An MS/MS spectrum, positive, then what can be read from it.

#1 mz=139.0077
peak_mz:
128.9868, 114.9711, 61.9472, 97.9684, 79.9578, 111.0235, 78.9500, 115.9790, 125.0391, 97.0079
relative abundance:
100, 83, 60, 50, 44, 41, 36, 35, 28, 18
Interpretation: Likely inorganic or metal-containing ion. RT 34.3 min.

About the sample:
Source: Mus musculus
Instrument: Orbitrap ID-X
Preparation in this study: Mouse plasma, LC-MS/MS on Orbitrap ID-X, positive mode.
Run details: method: positive mode, Orbitrap ID-X; material: plasma; treatment: Bothrops atrox venom; time: 24 h
Project: Snake Metabolomics bothrops Daboia
Keywords: Snake Metabolomics
